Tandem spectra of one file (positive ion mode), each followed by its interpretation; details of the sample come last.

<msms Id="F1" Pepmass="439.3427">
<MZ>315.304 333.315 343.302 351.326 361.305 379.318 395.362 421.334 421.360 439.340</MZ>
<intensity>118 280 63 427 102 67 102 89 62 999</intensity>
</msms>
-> Ion C26H47O5+, likely [M+H]+ of C26H46O5; structure open. Confidence 0.88. Retention 4.0 min.
Peaks:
  315.304: C23H39+ (loss of C3H8O5)
  333.315: C23H41O+ (loss of C3H6O4)
  343.302: C24H39O+ (loss of C2H8O4)
  351.326: C23H43O2+ (loss of C3H4O3)
  379.318: C24H43O3+ (loss of C2H4O2)
  421.334: C26H45O4+ (loss of H2O)
  439.340: precursor
Structure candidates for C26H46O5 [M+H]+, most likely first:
  CCCCCCCCCCCCCCCCCC=C1CC(CO)(COC(C)=O)OC1=O: 0.46
  not listed: 0.54

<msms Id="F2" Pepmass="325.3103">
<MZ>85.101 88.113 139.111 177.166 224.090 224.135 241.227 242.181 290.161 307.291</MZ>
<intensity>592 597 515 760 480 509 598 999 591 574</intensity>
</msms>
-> Ion formula probably C21H41O2+. This ion alone may not settle the call. Retention 4.0 min.

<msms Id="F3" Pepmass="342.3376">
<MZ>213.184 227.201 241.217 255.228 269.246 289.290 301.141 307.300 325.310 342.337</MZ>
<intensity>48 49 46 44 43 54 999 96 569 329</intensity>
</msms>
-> Ion formula probably C21H44NO2+. Some main peaks are unassigned, so the spectrum may be mixed. Retention 4.0 min.

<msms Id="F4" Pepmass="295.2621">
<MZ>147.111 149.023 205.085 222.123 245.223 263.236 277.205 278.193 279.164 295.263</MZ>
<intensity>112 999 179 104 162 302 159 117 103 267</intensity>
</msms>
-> Ion formula probably C19H35O2+. A better scan would help confirm this. Some main peaks are unassigned, so the spectrum may be mixed. Retention 4.1 min.

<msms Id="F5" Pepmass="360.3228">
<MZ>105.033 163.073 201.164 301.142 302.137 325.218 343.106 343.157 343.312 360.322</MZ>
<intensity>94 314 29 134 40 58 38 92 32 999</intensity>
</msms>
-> Composition C22H43NNaO+; not identified further. This ion alone may not settle the call. Retention 4.1 min.

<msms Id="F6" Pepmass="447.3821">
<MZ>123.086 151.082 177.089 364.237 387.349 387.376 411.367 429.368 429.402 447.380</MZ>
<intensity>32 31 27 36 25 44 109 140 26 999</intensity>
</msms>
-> Ion formula probably C29H51O3+. Retention 4.1 min.

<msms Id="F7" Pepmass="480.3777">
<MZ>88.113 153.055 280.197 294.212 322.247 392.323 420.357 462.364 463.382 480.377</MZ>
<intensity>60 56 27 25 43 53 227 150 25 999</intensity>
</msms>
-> Losses from the precursor: C2H4O2 to 420.357. Low-mass fragments fit 88.113 C5H14N+. Retention 4.2 min.

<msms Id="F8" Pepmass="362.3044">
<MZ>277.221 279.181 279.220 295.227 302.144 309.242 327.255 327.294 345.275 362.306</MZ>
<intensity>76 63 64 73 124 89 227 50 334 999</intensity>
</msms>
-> Composition C23H40NO2+; not identified further. A better scan would help confirm this. Retention 4.2 min.

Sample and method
Source: Mus musculus
Run details: medium: high fat diet for 10 weeks; genotype: knockout; material: liver; method: QTOF positive mode
Study: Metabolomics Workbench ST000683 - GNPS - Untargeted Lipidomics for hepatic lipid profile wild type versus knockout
